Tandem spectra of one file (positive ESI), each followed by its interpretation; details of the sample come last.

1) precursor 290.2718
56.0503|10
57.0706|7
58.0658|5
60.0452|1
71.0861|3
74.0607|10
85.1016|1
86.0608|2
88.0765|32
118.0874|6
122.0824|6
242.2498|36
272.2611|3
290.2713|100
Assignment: C16H36NO3+; most likely C16H35NO3 as [M+H]+. No structure assigned. This scan alone may not settle the call. (p = 0.79). RT 364 s.
Fragment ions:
  56.0503 C3H6N+
  57.0706 C4H9+
  58.0658 C3H8N+
  71.0861 C5H11+
  74.0607 C3H8NO+
  86.0608 C4H8NO+
  88.0765 C4H10NO+
  118.0874 C5H12NO2+
  122.0824 C4H12NO3+
  242.2498 C15H32NO+ loss of CH4O2
  272.2611 C16H34NO2+ loss of H2O
  290.2713 precursor
Ranked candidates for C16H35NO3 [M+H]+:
  N,N-bis(2-hydroxyethyl)dodecan-1-amine oxide, CCCCCCCCCCCC[N+]([O-])(CCO)CCO: 40%
  none of these: 60%

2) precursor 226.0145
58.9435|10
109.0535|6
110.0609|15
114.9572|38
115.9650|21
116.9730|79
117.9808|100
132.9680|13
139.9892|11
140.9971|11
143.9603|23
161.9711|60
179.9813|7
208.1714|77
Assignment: Reads as inorganic or metal-containing ion. (p = 0.80). RT 366 s.

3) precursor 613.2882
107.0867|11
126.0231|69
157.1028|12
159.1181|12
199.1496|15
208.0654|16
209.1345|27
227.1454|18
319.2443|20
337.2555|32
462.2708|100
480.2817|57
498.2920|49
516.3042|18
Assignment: Tentatively 3-Sulfocholyltaurine, CC(CCC(=O)NCCS(=O)(=O)O)C1CCC2C3C(O)CC4CC(OS(=O)(=O)O)CCC4(C)C3CC(O)C12C or a related isomer (C26H45NO10S2, [M+NH4]+). (p = 0.52). RT 366 s.
Fragment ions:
  107.0867 C8H11+
  126.0231 C2H8NO3S+
  159.1181 C12H15+
  208.0654 C7H14NO4S+
  498.2920 C23H48NO6S2+
Ranked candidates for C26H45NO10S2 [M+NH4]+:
  3-Sulfocholyltaurine, CC(CCC(=O)NCCS(=O)(=O)O)C1CCC2C3C(O)CC4CC(OS(=O)(=O)O)CCC4(C)C3CC(O)C12C: 26%
  CC(CCC(=O)NCCS(=O)(=O)O)C1CCC2C3C(OS(=O)(=O)O)CC4CC(O)CCC4(C)C3CC(O)C12C: 16%
  none of these: 58%

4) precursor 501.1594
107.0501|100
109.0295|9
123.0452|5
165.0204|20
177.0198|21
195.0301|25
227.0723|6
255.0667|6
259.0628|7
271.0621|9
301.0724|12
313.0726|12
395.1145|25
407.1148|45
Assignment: C29H25O8+; most likely C29H24O8 as [M+H]+. No structure assigned. This scan alone may not settle the call. (p = 0.72). RT 367 s.
Fragment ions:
  107.0501 C7H7O+
  109.0295 C6H5O2+
  123.0452 C7H7O2+
  177.0198 C9H5O4+
  195.0301 C9H7O5+
  227.0723 C14H11O3+
  255.0667 C15H11O4+
  259.0628 C14H11O5+
  271.0621 C15H11O5+
  301.0724 C16H13O6+
  313.0726 C17H13O6+
  395.1145 C22H19O7+
  407.1148 C23H19O7+ loss of C6H6O

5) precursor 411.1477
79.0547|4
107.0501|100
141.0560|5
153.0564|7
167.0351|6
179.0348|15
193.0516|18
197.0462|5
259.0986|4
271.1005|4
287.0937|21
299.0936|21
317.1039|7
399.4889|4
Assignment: C23H23O7+; most likely C23H22O7 as [M+H]+. No structure assigned. This scan alone may not settle the call. (p = 0.89). RT 367 s.
Fragment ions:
  79.0547 C6H7+
  107.0501 C7H7O+
  141.0560 C7H9O3+
  153.0564 C8H9O3+
  167.0351 C8H7O4+
  179.0348 C9H7O4+
  193.0516 C10H9O4+
  197.0462 C9H9O5+
  287.0937 C16H15O5+
  299.0936 C17H15O5+
  317.1039 C17H17O6+ loss of C6H6O

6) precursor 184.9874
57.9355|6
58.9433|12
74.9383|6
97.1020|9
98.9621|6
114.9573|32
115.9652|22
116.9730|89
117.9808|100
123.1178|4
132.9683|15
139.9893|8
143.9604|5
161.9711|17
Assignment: Reads as inorganic or metal-containing ion. (p = 0.80). RT 367 s.

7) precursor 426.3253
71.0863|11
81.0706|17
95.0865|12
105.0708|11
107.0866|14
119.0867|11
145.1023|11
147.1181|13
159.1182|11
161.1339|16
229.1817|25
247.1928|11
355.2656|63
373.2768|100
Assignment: C24H44NO5+; most likely C24H40O5 as [M+NH4]+. No structure assigned. Likely class: Steroids and steroid derivatives. This scan alone may not settle the call. (p = 0.91). RT 368 s.
Fragment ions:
  71.0863 C5H11+
  81.0706 C6H9+
  95.0865 C7H11+
  105.0708 C8H9+
  107.0866 C8H11+
  119.0867 C9H11+
  145.1023 C11H13+
  147.1181 C11H15+
  159.1182 C12H15+
  161.1339 C12H17+
  229.1817 C13H25O3+
  355.2656 C24H35O2+ loss of H9NO3
  373.2768 C24H37O3+ loss of 2 H2O + NH3

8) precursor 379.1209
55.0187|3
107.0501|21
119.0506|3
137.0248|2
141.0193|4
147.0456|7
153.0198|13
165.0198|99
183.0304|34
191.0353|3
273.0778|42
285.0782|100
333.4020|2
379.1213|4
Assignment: C22H19O6+; most likely C22H18O6 as [M+H]+. No structure assigned. This scan alone may not settle the call. (p = 0.86). RT 369 s.
Fragment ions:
  107.0501 C7H7O+
  147.0456 C9H7O2+
  153.0198 C7H5O4+
  165.0198 C8H5O4+
  183.0304 C8H7O5+
  273.0778 C15H13O5+
  285.0782 C16H13O5+ loss of C6H6O
  379.1213 precursor
Ranked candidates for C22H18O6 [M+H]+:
  Phelligrin A, O=C1CC(c2ccc(O)cc2)Oc2cc(O)c(Cc3ccccc3O)c(O)c21: 13%
  O=C1CC(c2ccc(O)cc2)Oc2c(Cc3ccc(O)cc3)c(O)cc(O)c21: 4%
  O=C1CC(c2ccc(O)cc2)Oc2c(Cc3ccccc3O)c(O)cc(O)c21 (in silico): 3%
  none of these: 80%

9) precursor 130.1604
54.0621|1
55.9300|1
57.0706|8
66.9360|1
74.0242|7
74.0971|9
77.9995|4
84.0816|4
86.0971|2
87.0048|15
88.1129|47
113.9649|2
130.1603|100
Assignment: Best ion formula, uncertain: C8H20N+. This scan alone may not settle the call. (p = 0.66). RT 370 s.
Fragment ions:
  57.0706 C4H9+ loss of C4H11N
  74.0971 C4H12N+ loss of C4H8
  86.0971 C5H12N+ loss of C3H8
  88.1129 C5H14N+ loss of C3H6
  130.1603 precursor

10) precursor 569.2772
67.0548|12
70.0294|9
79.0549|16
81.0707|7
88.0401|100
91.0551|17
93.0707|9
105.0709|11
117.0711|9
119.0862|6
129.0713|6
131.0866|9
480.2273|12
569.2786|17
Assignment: C28H45N2O6S2+; most likely C28H44N2O6S2 as [M+H]+. No structure assigned. (p = 0.78). RT 371 s.
Fragment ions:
  67.0548 C5H7+
  70.0294 C3H4NO+
  79.0549 C6H7+
  81.0707 C6H9+
  88.0401 C3H6NO2+
  91.0551 C7H7+
  93.0707 C7H9+
  105.0709 C8H9+
  117.0711 C9H9+
  119.0862 C9H11+
  129.0713 C10H9+
  131.0866 C10H11+
  480.2273 C25H38NO4S2+ loss of C3H7NO2

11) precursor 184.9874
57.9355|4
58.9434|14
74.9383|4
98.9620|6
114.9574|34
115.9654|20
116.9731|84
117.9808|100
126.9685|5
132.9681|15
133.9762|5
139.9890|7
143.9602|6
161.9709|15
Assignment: Reads as inorganic or metal-containing ion. (p = 0.80). RT 371 s.

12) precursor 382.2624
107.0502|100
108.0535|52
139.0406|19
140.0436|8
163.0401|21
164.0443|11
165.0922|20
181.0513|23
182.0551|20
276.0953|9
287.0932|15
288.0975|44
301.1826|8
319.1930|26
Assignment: Best ion formula, uncertain: C21H36NO5+. This scan alone may not settle the call. (p = 0.71). RT 371 s.
Fragment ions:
  107.0502 C7H7O+
  139.0406 C7H7O3+
  163.0401 C9H7O3+
  165.0922 C10H13O2+
  181.0513 C9H9O4+
  301.1826 C19H25O3+ loss of C2H11NO2
  319.1930 C19H27O4+ loss of C2H9NO

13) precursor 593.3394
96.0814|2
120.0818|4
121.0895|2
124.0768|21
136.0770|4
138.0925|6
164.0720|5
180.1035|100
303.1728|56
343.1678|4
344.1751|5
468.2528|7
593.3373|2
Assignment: [M+H]+ of C33H44N4O6, probably Urobilinogen, CCC1=C(C)C(Cc2[nH]c(Cc3[nH]c(CC4NC(=O)C(C)=C4CC)c(C)c3CCC(=O)O)c(CCC(=O)O)c2C)NC1=O. (p = 0.71). RT 372 s.
Fragment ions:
  120.0818 C8H10N+
  124.0768 C7H10NO+
  136.0770 C8H10NO+
  138.0925 C8H12NO+
  164.0720 C9H10NO2+
  180.1035 C10H14NO2+
  344.1751 C22H22N3O+
  593.3373 precursor
Ranked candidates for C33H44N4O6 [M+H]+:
  Urobilinogen, CCC1=C(C)C(Cc2[nH]c(Cc3[nH]c(CC4NC(=O)C(C)=C4CC)c(C)c3CCC(=O)O)c(CCC(=O)O)c2C)NC1=O: 71%
  CCC1=C(C)C(Cc2[nH]c(Cc3[nH]c(CC4NC(=O)C(CC)=C4C)c(C)c3CCC(=O)O)c(CCC(=O)O)c2C)NC1=O: 6%
  none of these: 23%

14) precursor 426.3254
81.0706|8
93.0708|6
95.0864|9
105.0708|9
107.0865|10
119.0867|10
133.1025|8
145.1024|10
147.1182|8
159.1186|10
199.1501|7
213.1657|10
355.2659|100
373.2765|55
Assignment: Tentatively cholic acid, CC(CCC(=O)O)C1CCC2C3C(O)CC4CC(O)CCC4(C)C3CC(O)C12C (C24H40O5, [M+NH4]+). Likely class: Steroids and steroid derivatives. This scan alone may not settle the call. (p = 0.50). RT 372 s.
Fragment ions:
  81.0706 C6H9+
  93.0708 C7H9+
  95.0864 C7H11+
  105.0708 C8H9+
  107.0865 C8H11+
  119.0867 C9H11+
  133.1025 C10H13+
  145.1024 C11H13+
  147.1182 C11H15+
  159.1186 C12H15+
  199.1501 C15H19+
  213.1657 C16H21+
  355.2659 C24H35O2+ loss of H9NO3
  373.2765 C24H37O3+ loss of 2 H2O + NH3
Ranked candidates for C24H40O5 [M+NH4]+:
  cholic acid, CC(CCC(=O)O)C1CCC2C3C(O)CC4CC(O)CCC4(C)C3CC(O)C12C: 50%
  Muricholic acid, CC(CCC(=O)O)C1CCC2C3C(O)C(O)C4CC(O)CCC4(C)C3CCC12C: 6%
  none of these: 44%

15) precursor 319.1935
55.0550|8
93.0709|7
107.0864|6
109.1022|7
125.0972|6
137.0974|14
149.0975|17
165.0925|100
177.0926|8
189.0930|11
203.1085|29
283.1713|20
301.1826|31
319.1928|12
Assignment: Best ion formula, uncertain: C19H27O4+. This scan alone may not settle the call. (p = 0.81). RT 372 s.
Fragment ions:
  55.0550 C4H7+
  93.0709 C7H9+
  107.0864 C8H11+
  109.1022 C8H13+
  125.0972 C8H13O+
  137.0974 C9H13O+
  149.0975 C10H13O+
  165.0925 C10H13O2+
  177.0926 C11H13O2+
  189.0930 C12H13O2+
  203.1085 C13H15O2+
  283.1713 C19H23O2+ loss of 2 H2O
  301.1826 C19H25O3+ loss of H2O
  319.1928 precursor

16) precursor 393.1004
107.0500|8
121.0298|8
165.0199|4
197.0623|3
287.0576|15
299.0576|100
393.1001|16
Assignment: C22H17O7+; most likely C22H16O7 as [M+H]+. No structure assigned. This scan alone may not settle the call. (p = 0.70). RT 373 s.
Fragment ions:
  107.0500 C7H7O+
  121.0298 C7H5O2+
  165.0199 C8H5O4+
  287.0576 C15H11O6+
  299.0576 C16H11O6+ loss of C6H6O
  393.1001 precursor

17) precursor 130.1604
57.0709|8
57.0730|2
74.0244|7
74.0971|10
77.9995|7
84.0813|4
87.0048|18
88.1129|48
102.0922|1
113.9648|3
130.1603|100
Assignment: Best ion formula, uncertain: C8H20N+. This scan alone may not settle the call. (p = 0.81). RT 373 s.
Fragment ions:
  57.0709 C4H9+ loss of C4H11N
  74.0971 C4H12N+ loss of C4H8
  88.1129 C5H14N+ loss of C3H6
  130.1603 precursor

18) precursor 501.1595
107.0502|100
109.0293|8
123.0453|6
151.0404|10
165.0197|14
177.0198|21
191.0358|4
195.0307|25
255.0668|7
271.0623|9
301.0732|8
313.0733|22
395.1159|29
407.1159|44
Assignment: C29H25O8+; most likely C29H24O8 as [M+H]+. No structure assigned. This scan alone may not settle the call. (p = 0.70). RT 374 s.
Fragment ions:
  107.0502 C7H7O+
  109.0293 C6H5O2+
  123.0453 C7H7O2+
  151.0404 C8H7O3+
  165.0197 C8H5O4+
  177.0198 C9H5O4+
  191.0358 C10H7O4+
  195.0307 C9H7O5+
  255.0668 C15H11O4+
  271.0623 C15H11O5+
  301.0732 C16H13O6+
  313.0733 C17H13O6+
  395.1159 C22H19O7+
  407.1159 C23H19O7+ loss of C6H6O

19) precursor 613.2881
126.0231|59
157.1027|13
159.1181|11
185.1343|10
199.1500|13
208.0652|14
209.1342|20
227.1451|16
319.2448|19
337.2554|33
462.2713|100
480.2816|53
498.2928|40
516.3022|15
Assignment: Tentatively 3-Sulfocholyltaurine, CC(CCC(=O)NCCS(=O)(=O)O)C1CCC2C3C(O)CC4CC(OS(=O)(=O)O)CCC4(C)C3CC(O)C12C or a related isomer (C26H45NO10S2, [M+NH4]+). (p = 0.52). RT 374 s.
Fragment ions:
  126.0231 C2H8NO3S+
  159.1181 C12H15+
  208.0652 C7H14NO4S+
  498.2928 C23H48NO6S2+
  516.3022 C26H46NO7S+ loss of H3NO3S
Ranked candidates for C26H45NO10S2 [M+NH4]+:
  3-Sulfocholyltaurine, CC(CCC(=O)NCCS(=O)(=O)O)C1CCC2C3C(O)CC4CC(OS(=O)(=O)O)CCC4(C)C3CC(O)C12C: 26%
  CC(CCC(=O)NCCS(=O)(=O)O)C1CCC2C3C(OS(=O)(=O)O)CC4CC(O)CCC4(C)C3CC(O)C12C: 16%
  none of these: 58%

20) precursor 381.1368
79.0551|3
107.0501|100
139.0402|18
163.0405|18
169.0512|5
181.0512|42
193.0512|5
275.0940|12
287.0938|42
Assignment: C22H21O6+; most likely C22H20O6 as [M+H]+. No structure assigned. This scan alone may not settle the call. (p = 0.84). RT 374 s.
Fragment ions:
  107.0501 C7H7O+
  139.0402 C7H7O3+
  163.0405 C9H7O3+
  169.0512 C8H9O4+
  181.0512 C9H9O4+
  193.0512 C10H9O4+
  275.0940 C15H15O5+
  287.0938 C16H15O5+ loss of C6H6O
Ranked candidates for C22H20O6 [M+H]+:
  O=C(CCc1ccc(O)cc1)c1c(O)cc(O)c(Cc2ccccc2O)c1O (in silico): 14%
  CC(=O)c1c(O)c(Cc2ccccc2O)c(O)c(Cc2ccccc2O)c1O: 3%
  none of these: 83%

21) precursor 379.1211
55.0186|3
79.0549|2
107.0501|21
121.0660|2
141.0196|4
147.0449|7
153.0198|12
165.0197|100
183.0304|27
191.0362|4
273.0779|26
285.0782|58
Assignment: C22H19O6+; most likely C22H18O6 as [M+H]+. No structure assigned. This scan alone may not settle the call. (p = 0.87). RT 374 s.
Fragment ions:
  107.0501 C7H7O+
  141.0196 C6H5O4+
  147.0449 C9H7O2+
  153.0198 C7H5O4+
  165.0197 C8H5O4+
  183.0304 C8H7O5+
  273.0779 C15H13O5+
  285.0782 C16H13O5+ loss of C6H6O
Ranked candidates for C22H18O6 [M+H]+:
  Phelligrin A, O=C1CC(c2ccc(O)cc2)Oc2cc(O)c(Cc3ccccc3O)c(O)c21: 13%
  O=C1CC(c2ccc(O)cc2)Oc2c(Cc3ccc(O)cc3)c(O)cc(O)c21: 4%
  O=C1CC(c2ccc(O)cc2)Oc2c(Cc3ccccc3O)c(O)cc(O)c21 (in silico): 3%
  none of these: 80%

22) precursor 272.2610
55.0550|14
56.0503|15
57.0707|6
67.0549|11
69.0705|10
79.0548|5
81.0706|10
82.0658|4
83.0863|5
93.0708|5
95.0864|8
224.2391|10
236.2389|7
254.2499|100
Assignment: Best ion formula, uncertain: C16H34NO2+. This scan alone may not settle the call. (p = 0.80). RT 374 s.
Fragment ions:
  55.0550 C4H7+
  56.0503 C3H6N+
  57.0707 C4H9+
  67.0549 C5H7+
  69.0705 C5H9+
  79.0548 C6H7+
  81.0706 C6H9+
  82.0658 C5H8N+
  83.0863 C6H11+
  93.0708 C7H9+
  95.0864 C7H11+
  224.2391 C15H30N+ loss of CH4O2
  236.2389 C16H30N+ loss of 2 H2O
  254.2499 C16H32NO+ loss of H2O
Ranked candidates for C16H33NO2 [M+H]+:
  3-dehydrohexadecasphinganine, CCCCCCCCCCCCCC(=O)C(N)CO: 9%
  CCCCCCCCCCC1CCC(O)C(CO)N1 (in silico): 5%
  2-dodecyl-4-(hydroxymethyl)azetidin-3-ol, CCCCCCCCCCCCC1NC(CO)C1O: 3%
  none of these: 83%

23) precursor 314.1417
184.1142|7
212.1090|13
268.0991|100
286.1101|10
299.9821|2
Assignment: Best ion formula, uncertain: C18H20NO4+. This scan alone may not settle the call. (p = 0.52). RT 375 s.
Fragment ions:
  184.1142 C13H14N+
  212.1090 C14H14NO+
  268.0991 C16H14NO3+ loss of C2H6O
  286.1101 C16H16NO4+ loss of C2H4
Ranked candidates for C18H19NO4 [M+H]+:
  Coumarin 314, CCOC(=O)c1cc2cc3c4c(c2oc1=O)CCCN4CCC3: 38%
  none of these: 62%

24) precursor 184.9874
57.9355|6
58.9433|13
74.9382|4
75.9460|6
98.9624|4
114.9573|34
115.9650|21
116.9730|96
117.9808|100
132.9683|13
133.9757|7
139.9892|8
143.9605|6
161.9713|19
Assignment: Reads as inorganic or metal-containing ion. (p = 0.80). RT 375 s.

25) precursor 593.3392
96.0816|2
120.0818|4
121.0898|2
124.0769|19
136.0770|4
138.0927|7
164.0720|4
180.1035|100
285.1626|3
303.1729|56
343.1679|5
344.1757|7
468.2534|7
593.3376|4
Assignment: [M+H]+ of C33H44N4O6, probably Urobilinogen, CCC1=C(C)C(Cc2[nH]c(Cc3[nH]c(CC4NC(=O)C(C)=C4CC)c(C)c3CCC(=O)O)c(CCC(=O)O)c2C)NC1=O. Likely class: Tetrapyrroles and derivatives. (p = 0.71). RT 376 s.
Fragment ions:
  120.0818 C8H10N+
  124.0769 C7H10NO+
  138.0927 C8H12NO+
  164.0720 C9H10NO2+
  180.1035 C10H14NO2+
  344.1757 C22H22N3O+
  593.3376 precursor
Ranked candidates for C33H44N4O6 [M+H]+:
  Urobilinogen, CCC1=C(C)C(Cc2[nH]c(Cc3[nH]c(CC4NC(=O)C(C)=C4CC)c(C)c3CCC(=O)O)c(CCC(=O)O)c2C)NC1=O: 71%
  CCC1=C(C)C(Cc2[nH]c(Cc3[nH]c(CC4NC(=O)C(CC)=C4C)c(C)c3CCC(=O)O)c(CCC(=O)O)c2C)NC1=O: 6%
  none of these: 23%

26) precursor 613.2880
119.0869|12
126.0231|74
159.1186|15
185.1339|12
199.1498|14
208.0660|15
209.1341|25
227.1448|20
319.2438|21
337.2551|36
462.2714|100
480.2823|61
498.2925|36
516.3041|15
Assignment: Tentatively 3-Sulfocholyltaurine, CC(CCC(=O)NCCS(=O)(=O)O)C1CCC2C3C(O)CC4CC(OS(=O)(=O)O)CCC4(C)C3CC(O)C12C or a related isomer (C26H45NO10S2, [M+NH4]+). (p = 0.52). RT 377 s.
Fragment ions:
  119.0869 C9H11+
  126.0231 C2H8NO3S+
  498.2925 C23H48NO6S2+
Ranked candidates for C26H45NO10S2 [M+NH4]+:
  3-Sulfocholyltaurine, CC(CCC(=O)NCCS(=O)(=O)O)C1CCC2C3C(O)CC4CC(OS(=O)(=O)O)CCC4(C)C3CC(O)C12C: 26%
  CC(CCC(=O)NCCS(=O)(=O)O)C1CCC2C3C(OS(=O)(=O)O)CC4CC(O)CCC4(C)C3CC(O)C12C: 16%
  none of these: 58%

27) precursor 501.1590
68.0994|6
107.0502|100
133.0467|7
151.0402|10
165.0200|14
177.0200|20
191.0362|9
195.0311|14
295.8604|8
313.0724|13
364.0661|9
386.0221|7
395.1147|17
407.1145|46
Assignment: Best ion formula, uncertain: C29H25O8+. This scan alone may not settle the call. (p = 0.74). RT 377 s.
Fragment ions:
  107.0502 C7H7O+
  151.0402 C8H7O3+
  165.0200 C8H5O4+
  177.0200 C9H5O4+
  195.0311 C9H7O5+
  313.0724 C17H13O6+
  395.1147 C22H19O7+
  407.1145 C23H19O7+ loss of C6H6O

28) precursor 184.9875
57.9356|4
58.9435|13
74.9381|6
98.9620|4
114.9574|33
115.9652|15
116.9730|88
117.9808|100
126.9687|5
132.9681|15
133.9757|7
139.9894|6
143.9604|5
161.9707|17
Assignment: Reads as inorganic or metal-containing ion. (p = 0.80). RT 378 s.

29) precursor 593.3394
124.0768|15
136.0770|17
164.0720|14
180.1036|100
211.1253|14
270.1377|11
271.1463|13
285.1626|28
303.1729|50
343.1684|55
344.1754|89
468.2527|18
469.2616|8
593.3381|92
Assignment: Best ion formula, uncertain: C33H45N4O6+. This scan alone may not settle the call. (p = 0.50). RT 380 s.
Fragment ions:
  124.0768 C7H10NO+
  136.0770 C8H10NO+
  164.0720 C9H10NO2+
  180.1036 C10H14NO2+
  211.1253 C14H15N2+
  344.1754 C22H22N3O+
  469.2616 C28H37O6+
  593.3381 precursor

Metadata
Organism: Mus musculus
Acquired on: Q Exactive
Study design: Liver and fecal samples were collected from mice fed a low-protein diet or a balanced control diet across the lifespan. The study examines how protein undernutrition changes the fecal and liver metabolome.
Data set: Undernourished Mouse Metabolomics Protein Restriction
